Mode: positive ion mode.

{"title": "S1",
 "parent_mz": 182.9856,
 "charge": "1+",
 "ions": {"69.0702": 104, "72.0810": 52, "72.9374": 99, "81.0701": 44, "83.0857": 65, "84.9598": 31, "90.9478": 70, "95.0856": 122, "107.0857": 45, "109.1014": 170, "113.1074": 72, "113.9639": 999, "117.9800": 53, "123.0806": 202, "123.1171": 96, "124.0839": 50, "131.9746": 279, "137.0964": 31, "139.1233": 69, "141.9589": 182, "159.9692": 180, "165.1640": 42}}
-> Reads as iron adduct ion (FeC5H7N2O2+). Elutes at 299 s.

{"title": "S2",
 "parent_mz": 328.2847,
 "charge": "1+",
 "ions": {"69.0703": [507, "C5H9+"], "81.0702": [222, "C6H9+"], "83.0857": [399, "C6H11+"], "95.0856": [567, "C7H11+"], "97.0649": [581, "C6H9O+"], "97.1013": [226, "C7H13+"], "99.0442": [698, "C5H7O2+"], "99.0806": [269, "C6H11O+"], "107.0857": [297, "C8H11+"], "109.1014": [999, "C8H13+"], "111.0806": [402, "C7H11O+"], "113.0598": [375, "C6H9O2+"], "115.0757": [206, "C6H11O2+"], "121.1015": 479, "123.0806": 479, "123.1171": [616, "C9H15+"], "125.0965": [239, "C8H13O+"], "135.1172": [283, "C10H15+"], "137.0967": 212, "149.1328": [323, "C11H17+"], "277.2161": 461, "295.2271": 880}}
-> Best ion formula, uncertain: C19H38NO3+. Elutes at 301 s.

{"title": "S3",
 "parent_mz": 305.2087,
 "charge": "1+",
 "ions": {"58.0656": 57, "69.0702": [100, "C5H9+"], "83.0857": [57, "C6H11+"], "90.9767": 616, "91.0542": [190, "C7H7+"], "95.0856": [139, "C7H11+"], "101.0598": [73, "C5H9O2+"], "107.0857": [73, "C8H11+"], "109.0651": [73, "C7H9O+"], "109.1014": [131, "C8H13+"], "111.0442": [81, "C6H7O2+"], "111.0806": [73, "C7H11O+"], "113.0599": [47, "C6H9O2+"], "115.0756": [70, "C6H11O2+"], "121.1014": 122, "123.0807": 143, "123.1172": [102, "C9H15+"], "147.1171": [48, "C11H15+"], "161.1328": [63, "C12H17+"], "169.0866": [60, "C9H13O3+"], "283.9586": 50, "305.2090": [999, "C17H30NaO3+ precursor"]}}
-> Best ion formula, uncertain: C17H30NaO3+. Another ion of the same compound would help confirm this. Elutes at 300 s.

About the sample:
Species: Mus musculus
Mass spectrometer: Q Exactive
Treatment: mono-colonized with Bacteroides uniformis
Material: feces
Title: Mono-Colonized GF Reporter Mice
Repository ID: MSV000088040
